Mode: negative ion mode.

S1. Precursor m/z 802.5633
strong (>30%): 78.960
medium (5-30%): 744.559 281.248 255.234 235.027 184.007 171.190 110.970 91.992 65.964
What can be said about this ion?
Likely formula C42H80NO8P ([M+HCOO]-, ion C43H81NO10P-). Likely class: Glycerophospholipids. A better scan would help confirm this. Confidence 0.77. Observed at 505 s. Collision energy 53.

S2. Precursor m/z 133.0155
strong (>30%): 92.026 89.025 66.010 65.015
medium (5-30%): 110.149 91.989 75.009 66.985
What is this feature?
Ion formula probably C5HN4O-. Much of the strong signal is not assigned to this ion. Observed at 509 s. Collision energy 53.

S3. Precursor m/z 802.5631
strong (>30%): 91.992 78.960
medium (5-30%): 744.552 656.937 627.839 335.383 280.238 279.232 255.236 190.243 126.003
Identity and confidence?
The ion is C43H81NO10P-. A better scan would help confirm this. Observed at 499 s. Collision energy 53.

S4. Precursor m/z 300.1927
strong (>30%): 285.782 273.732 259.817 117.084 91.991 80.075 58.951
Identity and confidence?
The ion is C14H26N3O4-. A better scan would help confirm this. Much of the strong signal is not assigned to this ion. Observed at 495 s. Collision energy 53.

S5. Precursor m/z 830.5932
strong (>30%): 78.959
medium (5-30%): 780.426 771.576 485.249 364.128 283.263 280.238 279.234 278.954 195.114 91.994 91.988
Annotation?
Ion formula probably C45H85NO10P-. A better scan would help confirm this. Observed at 498 s. Collision energy 53.

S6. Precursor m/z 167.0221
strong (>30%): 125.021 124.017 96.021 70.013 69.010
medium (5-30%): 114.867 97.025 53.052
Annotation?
Neutral losses: HNCO to 124.017. Ion formula probably C5H3N4O3-. Much of the strong signal is not assigned to this ion. Observed at 527 s. Collision energy 53.

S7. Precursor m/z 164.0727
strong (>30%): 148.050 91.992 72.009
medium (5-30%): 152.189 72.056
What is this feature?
By mass alone: 72.009 C2H2NO2-. Formula: undetermined. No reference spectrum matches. Observed at 498 s. Collision energy 53.

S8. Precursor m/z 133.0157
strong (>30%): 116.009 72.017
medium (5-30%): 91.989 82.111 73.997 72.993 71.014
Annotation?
Ion formula probably C5HN4O-. A better scan would help confirm this. Much of the strong signal is not assigned to this ion. Observed at 514 s. Collision energy 53.

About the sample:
MS platform: Thermo Q Exactive Orbitrap
Study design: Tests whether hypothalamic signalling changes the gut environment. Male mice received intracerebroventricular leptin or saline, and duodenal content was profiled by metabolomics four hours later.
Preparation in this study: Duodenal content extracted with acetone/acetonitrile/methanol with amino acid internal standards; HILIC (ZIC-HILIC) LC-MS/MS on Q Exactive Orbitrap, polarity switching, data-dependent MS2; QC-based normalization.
Sample metadata: run type: pooled QC; treatment group: Quality Control; chromatography: HILIC; Merck SeQuant ZIC-HILIC (150 x 2.1 mm, 5 µm); material: Duodenum
Data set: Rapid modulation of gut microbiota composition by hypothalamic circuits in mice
